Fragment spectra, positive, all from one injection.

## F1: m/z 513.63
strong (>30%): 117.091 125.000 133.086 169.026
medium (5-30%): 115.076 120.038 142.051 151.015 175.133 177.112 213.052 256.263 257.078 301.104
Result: Small ions: 142.051 C6H8NO3+, 117.091 C6H13O2+, 115.076 C6H11O2+. No confident formula. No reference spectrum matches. It comes off at 37.8 min.

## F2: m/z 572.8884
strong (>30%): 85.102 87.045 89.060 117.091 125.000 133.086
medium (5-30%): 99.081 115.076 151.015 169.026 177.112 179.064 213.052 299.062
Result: Small ions: 89.060 C4H9O2+, 87.045 C4H7O2+, 85.102 C6H13+. Commonly read as 89.060 (polyethylene glycol unit), though other structures fit. No confident formula. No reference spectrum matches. It comes off at 37.9 min.

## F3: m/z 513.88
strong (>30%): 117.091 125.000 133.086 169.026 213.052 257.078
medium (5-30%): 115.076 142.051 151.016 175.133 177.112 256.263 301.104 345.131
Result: Small ions: 142.051 C6H8NO3+, 117.091 C6H13O2+, 115.076 C6H11O2+. No confident formula. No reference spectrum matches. It comes off at 37.8 min.

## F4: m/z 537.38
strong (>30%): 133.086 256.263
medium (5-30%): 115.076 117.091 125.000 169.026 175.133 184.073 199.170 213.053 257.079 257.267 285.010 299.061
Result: Small ions: 117.091 C6H13O2+, 115.076 C6H11O2+. No confident formula. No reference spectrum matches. It comes off at 37.9 min.

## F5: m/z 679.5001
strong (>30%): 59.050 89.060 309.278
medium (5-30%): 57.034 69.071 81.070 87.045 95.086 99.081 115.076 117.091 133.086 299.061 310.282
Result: Small ions: 89.060 C4H9O2+, 87.045 C4H7O2+, 59.050 C3H7O+. Commonly read as 89.060 (polyethylene glycol unit), though other structures fit. No confident formula. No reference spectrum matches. It comes off at 37.8 min.

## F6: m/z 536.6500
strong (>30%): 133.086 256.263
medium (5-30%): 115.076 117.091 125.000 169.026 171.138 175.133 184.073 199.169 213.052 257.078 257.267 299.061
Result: Small ions: 117.091 C6H13O2+, 115.076 C6H11O2+. No confident formula. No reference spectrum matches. It comes off at 37.9 min.

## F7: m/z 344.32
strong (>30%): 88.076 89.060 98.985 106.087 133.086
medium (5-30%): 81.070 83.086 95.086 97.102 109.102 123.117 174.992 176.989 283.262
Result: Small ions: 106.087 C4H12NO2+, 89.060 C4H9O2+, 88.076 C4H10NO+. Commonly read as 89.060 (polyethylene glycol unit), though other structures fit. No confident formula. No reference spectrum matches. It comes off at 37.9 min.

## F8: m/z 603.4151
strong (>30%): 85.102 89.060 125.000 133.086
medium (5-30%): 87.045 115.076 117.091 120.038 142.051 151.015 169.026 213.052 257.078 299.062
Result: Small ions: 117.091 C6H13O2+, 89.060 C4H9O2+, 85.102 C6H13+. Commonly read as 89.060 (polyethylene glycol unit), though other structures fit. No confident formula. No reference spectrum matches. It comes off at 37.9 min.

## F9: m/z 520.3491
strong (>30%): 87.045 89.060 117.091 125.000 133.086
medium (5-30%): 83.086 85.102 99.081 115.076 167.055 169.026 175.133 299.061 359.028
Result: Small ions: 117.091 C6H13O2+, 89.060 C4H9O2+, 87.045 C4H7O2+. Commonly read as 89.060 (polyethylene glycol unit), though other structures fit. No confident formula. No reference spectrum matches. It comes off at 37.9 min.

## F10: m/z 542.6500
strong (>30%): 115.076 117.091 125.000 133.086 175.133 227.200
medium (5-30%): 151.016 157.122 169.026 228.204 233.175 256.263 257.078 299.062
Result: Small ions: 117.091 C6H13O2+, 115.076 C6H11O2+. No confident formula. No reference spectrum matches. It comes off at 37.8 min.

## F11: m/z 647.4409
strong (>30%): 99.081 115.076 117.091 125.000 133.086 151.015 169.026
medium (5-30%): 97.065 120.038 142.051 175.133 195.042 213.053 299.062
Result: Small ions: 142.051 C6H8NO3+, 99.081 C6H11O+, 97.065 C6H9O+. No confident formula. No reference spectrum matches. It comes off at 37.8 min.

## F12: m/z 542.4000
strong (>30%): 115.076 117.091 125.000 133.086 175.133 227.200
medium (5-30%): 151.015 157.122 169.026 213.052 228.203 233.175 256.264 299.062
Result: Small ions: 117.091 C6H13O2+, 115.076 C6H11O2+. No confident formula. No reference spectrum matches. It comes off at 37.8 min.

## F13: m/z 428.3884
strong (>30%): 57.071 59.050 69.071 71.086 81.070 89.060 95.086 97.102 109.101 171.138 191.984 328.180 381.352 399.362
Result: Small ions: 95.086 C7H11+, 81.070 C6H9+, 57.071 C4H9+. No confident formula. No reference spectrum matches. It comes off at 37.9 min.

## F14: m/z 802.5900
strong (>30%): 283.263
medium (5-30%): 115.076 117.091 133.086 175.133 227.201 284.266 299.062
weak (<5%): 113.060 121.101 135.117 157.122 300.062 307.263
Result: Small ions: 117.091 C6H13O2+, 115.076 C6H11O2+. No confident formula. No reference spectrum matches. It comes off at 37.9 min.

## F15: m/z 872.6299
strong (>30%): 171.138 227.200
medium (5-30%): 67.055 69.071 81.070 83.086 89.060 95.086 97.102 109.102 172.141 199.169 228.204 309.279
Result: Small ions: 95.086 C7H11+, 89.060 C4H9O2+, 81.070 C6H9+. Commonly read as 89.060 (polyethylene glycol unit), though other structures fit. No confident formula. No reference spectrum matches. It comes off at 37.9 min.

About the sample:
Species: Theonella swinhoei
Instrument: Q Exactive
Preparation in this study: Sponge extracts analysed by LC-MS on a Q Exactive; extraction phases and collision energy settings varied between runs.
Title: Theonella swinhoei (white chemotype)
Repository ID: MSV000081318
